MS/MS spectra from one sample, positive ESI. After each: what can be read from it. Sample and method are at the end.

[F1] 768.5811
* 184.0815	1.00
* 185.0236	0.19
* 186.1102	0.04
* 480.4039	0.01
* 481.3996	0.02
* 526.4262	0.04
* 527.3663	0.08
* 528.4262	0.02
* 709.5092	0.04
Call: Best ion formula, uncertain: C44H81NO7P+. What was isolated is the M+2 isotope of that ion. Elutes at 1183 s.

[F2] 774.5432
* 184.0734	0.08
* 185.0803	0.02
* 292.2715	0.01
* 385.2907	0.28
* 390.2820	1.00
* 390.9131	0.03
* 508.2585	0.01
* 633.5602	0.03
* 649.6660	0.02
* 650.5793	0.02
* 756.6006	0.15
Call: Best ion formula, uncertain: C45H77NO7P+. Elutes at 1196 s.

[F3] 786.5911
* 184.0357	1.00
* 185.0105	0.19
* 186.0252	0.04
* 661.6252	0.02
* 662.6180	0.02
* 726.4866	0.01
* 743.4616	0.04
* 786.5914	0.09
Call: A weak lead: PC 36:3, C44H82NO8P, [M+H]+. What was isolated is the M+2 isotope of that ion. Elutes at 1197 s.

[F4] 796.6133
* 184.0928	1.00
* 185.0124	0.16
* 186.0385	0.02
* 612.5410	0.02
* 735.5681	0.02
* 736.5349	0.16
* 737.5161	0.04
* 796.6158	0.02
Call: Best ion formula, uncertain: C46H85NO7P+. What was isolated is the M+2 isotope of that ion. Elutes at 1208 s.

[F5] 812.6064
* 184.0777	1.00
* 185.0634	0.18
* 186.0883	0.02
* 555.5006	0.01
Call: Best ion formula, uncertain: C46H85NO8P+. What was isolated is the M+2 isotope of that ion. Elutes at 1211 s.

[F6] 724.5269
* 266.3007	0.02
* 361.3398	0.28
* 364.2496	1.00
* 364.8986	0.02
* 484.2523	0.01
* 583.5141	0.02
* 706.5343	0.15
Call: The ion is C41H75NO7P+. Likely class: Glycerophospholipids. A better scan would help confirm this. Elutes at 1213 s.
Peaks: 364.2496 C21H34NO4+

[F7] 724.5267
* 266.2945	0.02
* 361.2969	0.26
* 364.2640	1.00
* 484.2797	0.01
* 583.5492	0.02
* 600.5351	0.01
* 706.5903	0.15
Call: The ion is C41H75NO7P+. Likely class: Glycerophospholipids. A better scan would help confirm this. Elutes at 1222 s.
Peaks: 361.2969 C23H39NO2+•; 364.2640 C25H34NO+

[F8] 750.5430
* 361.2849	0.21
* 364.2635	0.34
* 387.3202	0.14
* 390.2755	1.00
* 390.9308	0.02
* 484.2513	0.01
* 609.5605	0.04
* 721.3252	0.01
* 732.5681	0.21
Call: The ion is C43H77NO7P+. A better scan would help confirm this. Elutes at 1224 s.
Peaks: 364.2635 C25H34NO+; 390.2755 C20H41NO4P+

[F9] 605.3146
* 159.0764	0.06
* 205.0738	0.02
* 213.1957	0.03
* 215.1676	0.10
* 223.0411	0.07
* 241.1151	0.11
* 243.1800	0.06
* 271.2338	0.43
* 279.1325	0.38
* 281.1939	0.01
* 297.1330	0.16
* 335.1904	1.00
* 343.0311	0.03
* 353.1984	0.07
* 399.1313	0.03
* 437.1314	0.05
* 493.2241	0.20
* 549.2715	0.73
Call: The ion is C33H51O6P2+. A better scan would help confirm this. Elutes at 1225 s.

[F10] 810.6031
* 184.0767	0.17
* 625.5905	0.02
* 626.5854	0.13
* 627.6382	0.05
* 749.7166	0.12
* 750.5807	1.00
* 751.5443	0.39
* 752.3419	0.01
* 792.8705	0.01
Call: Probably PC 38:4, C46H84NO8P, as [M+H]+. A better scan would help confirm this. Elutes at 1260 s.
Peaks: 184.0767 C12H10NO+; 626.5854 C42H76NO2+; 750.5807 C44H81NO6P+ loss of C2H4O2

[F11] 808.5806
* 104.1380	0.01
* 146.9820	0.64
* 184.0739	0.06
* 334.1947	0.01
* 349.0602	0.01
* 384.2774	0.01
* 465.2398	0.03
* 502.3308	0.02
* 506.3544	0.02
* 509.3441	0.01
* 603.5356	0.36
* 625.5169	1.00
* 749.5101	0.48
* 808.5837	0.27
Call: Best ion formula, uncertain: C44H84NNaO8P+. Likely class: Glycerophospholipids. Elutes at 1264 s.
Peaks: 146.9820 C2H5NaO4P+; 603.5356 C39H71O4+; 749.5101 C41H75NaO8P+ loss of C3H9N; 808.5837 C44H84NNaO8P+ precursor

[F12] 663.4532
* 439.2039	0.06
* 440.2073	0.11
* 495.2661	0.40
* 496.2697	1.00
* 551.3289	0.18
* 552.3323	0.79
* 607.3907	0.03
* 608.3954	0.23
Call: [M+H]+ of C42H63O4P, probably Tris(2,4-di-tert-butylphenyl)phosphate, CC(C)(C)c1ccc(OP(=O)(Oc2ccc(C(C)(C)C)cc2C(C)(C)C)Oc2ccc(C(C)(C)C)cc2C(C)(C)C)c(C(C)(C)C)c1. Elutes at 1272 s.

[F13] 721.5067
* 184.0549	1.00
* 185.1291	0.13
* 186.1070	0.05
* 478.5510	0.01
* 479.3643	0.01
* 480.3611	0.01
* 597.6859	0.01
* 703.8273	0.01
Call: Best ion formula, uncertain: C38H73O12+. A better scan would help confirm this. Much of the strong signal is not assigned to this ion. Elutes at 1282 s.

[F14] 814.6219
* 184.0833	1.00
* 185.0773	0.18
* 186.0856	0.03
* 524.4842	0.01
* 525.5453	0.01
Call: Best ion formula, uncertain: C46H87NO8P+. What was isolated is the M+2 isotope of that ion. Elutes at 1290 s.

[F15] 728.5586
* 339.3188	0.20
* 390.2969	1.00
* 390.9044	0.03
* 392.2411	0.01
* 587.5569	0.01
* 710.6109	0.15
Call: Best ion formula, uncertain: C41H79NO7P+. Elutes at 1317 s.

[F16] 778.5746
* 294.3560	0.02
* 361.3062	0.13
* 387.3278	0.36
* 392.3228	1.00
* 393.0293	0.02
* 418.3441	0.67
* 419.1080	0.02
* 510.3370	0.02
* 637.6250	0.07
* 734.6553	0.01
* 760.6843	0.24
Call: Best ion formula, uncertain: C45H81NO7P+. A better scan would help confirm this. Elutes at 1319 s.

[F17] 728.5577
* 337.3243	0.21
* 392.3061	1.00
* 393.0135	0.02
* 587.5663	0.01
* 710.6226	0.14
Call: Best ion formula, uncertain: C41H79NO7P+. Likely class: Glycerophospholipids. A better scan would help confirm this. Elutes at 1327 s.

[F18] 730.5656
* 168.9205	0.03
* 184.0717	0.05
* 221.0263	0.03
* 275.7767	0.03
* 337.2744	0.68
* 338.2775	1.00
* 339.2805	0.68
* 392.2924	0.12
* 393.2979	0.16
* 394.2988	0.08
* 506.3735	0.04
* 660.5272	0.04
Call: Best ion formula, uncertain: C41H79NO7P+. What was isolated is the M+2 isotope of that ion. Elutes at 1331 s.

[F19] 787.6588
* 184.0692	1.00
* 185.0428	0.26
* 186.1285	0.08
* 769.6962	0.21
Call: Best ion formula, uncertain: C45H90N2O6P+. What was isolated is the M+2 isotope of that ion. Elutes at 1337 s.

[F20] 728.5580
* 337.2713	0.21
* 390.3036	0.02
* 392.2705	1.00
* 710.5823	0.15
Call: Best ion formula, uncertain: C41H79NO7P+. Elutes at 1337 s.

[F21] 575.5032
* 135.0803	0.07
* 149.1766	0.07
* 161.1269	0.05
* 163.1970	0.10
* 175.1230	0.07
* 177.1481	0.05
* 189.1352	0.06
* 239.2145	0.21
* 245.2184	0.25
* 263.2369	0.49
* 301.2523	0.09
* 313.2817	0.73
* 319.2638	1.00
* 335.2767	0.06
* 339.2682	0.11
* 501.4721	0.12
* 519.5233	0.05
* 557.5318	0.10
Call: Best ion formula, uncertain: C37H67O4+. Elutes at 1348 s.

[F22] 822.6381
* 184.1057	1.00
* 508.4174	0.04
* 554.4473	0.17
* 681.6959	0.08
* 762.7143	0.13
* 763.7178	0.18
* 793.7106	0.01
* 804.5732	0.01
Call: Best ion formula, uncertain: C48H89NO7P+. A better scan would help confirm this. Much of the strong signal is not assigned to this ion. Elutes at 1351 s.

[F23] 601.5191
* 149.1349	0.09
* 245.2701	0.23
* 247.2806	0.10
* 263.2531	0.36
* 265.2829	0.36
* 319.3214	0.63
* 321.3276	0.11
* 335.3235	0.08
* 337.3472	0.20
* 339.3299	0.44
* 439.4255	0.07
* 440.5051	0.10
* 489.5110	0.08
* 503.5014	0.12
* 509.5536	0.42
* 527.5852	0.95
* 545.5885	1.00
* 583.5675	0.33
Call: Best ion formula, uncertain: C39H69O4+. Elutes at 1352 s.

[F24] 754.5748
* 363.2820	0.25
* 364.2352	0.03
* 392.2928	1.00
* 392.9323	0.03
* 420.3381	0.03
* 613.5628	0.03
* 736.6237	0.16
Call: Best ion formula, uncertain: C43H81NO7P+. Likely class: Glycerophospholipids. Elutes at 1357 s.
Peaks: 392.2928 C20H43NO4P+

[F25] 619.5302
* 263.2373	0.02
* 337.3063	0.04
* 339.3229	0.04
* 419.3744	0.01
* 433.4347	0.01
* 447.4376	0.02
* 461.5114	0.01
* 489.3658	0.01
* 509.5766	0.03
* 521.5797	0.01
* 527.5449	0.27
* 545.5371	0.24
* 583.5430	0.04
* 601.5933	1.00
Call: Best ion formula, uncertain: C39H71O5+. A better scan would help confirm this. Much of the strong signal is not assigned to this ion. Elutes at 1358 s.

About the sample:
Source: Homo sapiens
Acquired on: LTQ Velos ETD
Clinical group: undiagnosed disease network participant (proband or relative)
Material: blood plasma
Method: LC-MS/MS lipidomics positive mode
Study: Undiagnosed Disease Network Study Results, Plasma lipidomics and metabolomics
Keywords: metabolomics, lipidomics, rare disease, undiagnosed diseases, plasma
